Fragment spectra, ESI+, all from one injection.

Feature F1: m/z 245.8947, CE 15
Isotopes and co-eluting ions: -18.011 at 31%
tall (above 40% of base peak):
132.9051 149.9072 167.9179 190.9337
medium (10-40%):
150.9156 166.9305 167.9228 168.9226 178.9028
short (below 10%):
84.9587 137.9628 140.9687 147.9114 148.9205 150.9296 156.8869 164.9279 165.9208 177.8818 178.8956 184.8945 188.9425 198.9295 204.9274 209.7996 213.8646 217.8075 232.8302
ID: Reads as inorganic or metal-containing ion. Observed at 14.5 min.

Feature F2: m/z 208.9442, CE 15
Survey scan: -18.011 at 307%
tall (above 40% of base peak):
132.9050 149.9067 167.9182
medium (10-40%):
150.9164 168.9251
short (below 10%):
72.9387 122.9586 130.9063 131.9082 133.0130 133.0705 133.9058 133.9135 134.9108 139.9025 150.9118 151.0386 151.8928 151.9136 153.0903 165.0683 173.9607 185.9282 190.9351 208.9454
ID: Reads as inorganic or metal-containing ion. Observed at 14.7 min.

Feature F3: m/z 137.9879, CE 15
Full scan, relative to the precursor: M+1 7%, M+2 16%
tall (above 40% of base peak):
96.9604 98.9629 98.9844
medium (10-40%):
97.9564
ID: Reads as inorganic or metal-containing ion. A better scan would help confirm this. Observed at 14.6 min.

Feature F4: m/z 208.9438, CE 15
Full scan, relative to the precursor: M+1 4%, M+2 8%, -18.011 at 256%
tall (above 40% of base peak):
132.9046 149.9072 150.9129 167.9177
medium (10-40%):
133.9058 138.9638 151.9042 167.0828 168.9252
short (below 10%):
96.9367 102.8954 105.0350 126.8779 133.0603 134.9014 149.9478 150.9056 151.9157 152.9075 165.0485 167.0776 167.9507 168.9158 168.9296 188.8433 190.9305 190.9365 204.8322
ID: Reads as inorganic or metal-containing ion. Observed at 14.6 min.

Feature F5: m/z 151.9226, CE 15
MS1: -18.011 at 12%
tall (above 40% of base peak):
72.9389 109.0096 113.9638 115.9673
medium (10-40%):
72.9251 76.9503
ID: Reads as inorganic or metal-containing ion. A better scan would help confirm this. Observed at 14.3 min.

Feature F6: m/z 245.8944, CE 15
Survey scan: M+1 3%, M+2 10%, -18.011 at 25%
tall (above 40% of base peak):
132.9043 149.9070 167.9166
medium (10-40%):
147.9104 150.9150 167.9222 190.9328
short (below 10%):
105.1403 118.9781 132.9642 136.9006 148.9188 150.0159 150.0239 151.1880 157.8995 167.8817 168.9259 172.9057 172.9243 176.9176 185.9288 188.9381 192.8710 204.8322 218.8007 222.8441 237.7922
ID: Reads as inorganic or metal-containing ion. Observed at 14.3 min.

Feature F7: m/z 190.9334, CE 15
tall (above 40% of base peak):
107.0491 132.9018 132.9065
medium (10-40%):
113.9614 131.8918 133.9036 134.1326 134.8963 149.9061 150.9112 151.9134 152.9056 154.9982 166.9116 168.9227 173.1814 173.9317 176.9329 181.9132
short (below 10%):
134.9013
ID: Reads as inorganic or metal-containing ion. A better scan would help confirm this. Observed at 14.2 min.

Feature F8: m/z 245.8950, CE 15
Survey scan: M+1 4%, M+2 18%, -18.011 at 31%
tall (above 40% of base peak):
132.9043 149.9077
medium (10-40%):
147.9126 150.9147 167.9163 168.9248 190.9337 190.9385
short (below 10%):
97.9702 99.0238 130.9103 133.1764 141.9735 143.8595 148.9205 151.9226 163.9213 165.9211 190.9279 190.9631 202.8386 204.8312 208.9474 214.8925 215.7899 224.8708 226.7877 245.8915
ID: Reads as inorganic or metal-containing ion. Observed at 14.4 min.

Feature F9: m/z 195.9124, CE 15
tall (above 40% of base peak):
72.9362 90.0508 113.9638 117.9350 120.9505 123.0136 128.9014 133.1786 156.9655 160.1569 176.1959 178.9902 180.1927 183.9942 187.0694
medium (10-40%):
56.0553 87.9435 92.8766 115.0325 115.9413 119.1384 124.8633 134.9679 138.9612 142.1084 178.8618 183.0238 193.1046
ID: No confident formula. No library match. Observed at 14.2 min.

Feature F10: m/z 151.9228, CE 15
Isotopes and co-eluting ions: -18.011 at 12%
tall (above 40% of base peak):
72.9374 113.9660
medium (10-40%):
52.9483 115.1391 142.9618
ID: Reads as inorganic or metal-containing ion. A better scan would help confirm this. Observed at 14.4 min.

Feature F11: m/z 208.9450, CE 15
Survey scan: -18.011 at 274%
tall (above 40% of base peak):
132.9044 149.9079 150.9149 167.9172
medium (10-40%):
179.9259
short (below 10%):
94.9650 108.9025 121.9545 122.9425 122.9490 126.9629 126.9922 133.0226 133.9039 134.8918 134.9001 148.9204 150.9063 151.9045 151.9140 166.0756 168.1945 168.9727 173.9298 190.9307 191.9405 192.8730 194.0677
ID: Reads as inorganic or metal-containing ion. Observed at 14.4 min.

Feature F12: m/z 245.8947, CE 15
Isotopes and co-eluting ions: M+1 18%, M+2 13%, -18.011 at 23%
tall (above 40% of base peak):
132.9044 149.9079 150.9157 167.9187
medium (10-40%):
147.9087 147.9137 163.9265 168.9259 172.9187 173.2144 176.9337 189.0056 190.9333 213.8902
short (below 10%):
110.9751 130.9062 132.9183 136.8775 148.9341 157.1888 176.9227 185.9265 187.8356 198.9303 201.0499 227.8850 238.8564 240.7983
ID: Reads as inorganic or metal-containing ion. Observed at 14.7 min.

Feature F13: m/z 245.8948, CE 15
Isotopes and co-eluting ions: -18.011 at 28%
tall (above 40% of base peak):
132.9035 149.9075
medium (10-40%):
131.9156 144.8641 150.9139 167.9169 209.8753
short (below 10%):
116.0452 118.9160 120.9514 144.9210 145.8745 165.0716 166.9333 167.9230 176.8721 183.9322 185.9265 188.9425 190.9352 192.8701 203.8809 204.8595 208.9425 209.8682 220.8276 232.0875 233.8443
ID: Reads as inorganic or metal-containing ion. Observed at 14.8 min.

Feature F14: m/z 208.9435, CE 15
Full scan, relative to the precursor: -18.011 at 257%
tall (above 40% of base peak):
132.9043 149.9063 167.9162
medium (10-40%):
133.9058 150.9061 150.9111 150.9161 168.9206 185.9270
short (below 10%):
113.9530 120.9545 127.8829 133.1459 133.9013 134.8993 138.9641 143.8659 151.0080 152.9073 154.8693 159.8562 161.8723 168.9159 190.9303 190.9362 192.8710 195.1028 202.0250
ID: Reads as inorganic or metal-containing ion. A better scan would help confirm this. Observed at 14.3 min.

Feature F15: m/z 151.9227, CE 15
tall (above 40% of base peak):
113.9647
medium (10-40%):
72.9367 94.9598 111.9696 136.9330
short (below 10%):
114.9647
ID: Reads as inorganic or metal-containing ion. Observed at 14.5 min.

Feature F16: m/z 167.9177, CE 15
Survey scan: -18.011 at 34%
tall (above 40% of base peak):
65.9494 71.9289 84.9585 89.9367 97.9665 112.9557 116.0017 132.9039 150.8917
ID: Reads as inorganic or metal-containing ion. A better scan would help confirm this. Observed at 14.9 min.

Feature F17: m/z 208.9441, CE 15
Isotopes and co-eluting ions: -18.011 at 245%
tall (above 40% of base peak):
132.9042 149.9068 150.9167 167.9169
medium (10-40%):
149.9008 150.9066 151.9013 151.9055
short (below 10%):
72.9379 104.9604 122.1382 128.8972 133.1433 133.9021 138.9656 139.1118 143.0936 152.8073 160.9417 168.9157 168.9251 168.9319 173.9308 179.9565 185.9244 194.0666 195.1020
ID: Reads as inorganic or metal-containing ion. Observed at 14.9 min.

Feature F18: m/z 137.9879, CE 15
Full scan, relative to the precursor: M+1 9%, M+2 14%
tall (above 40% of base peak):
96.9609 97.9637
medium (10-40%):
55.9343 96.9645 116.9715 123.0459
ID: Reads as inorganic or metal-containing ion. A better scan would help confirm this. Observed at 14.5 min.

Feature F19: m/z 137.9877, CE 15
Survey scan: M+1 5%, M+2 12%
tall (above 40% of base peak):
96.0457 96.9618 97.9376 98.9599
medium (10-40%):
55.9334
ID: Reads as inorganic or metal-containing ion. A better scan would help confirm this. Observed at 14.2 min.

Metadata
Instrument: Waters SYNAPT G2-S
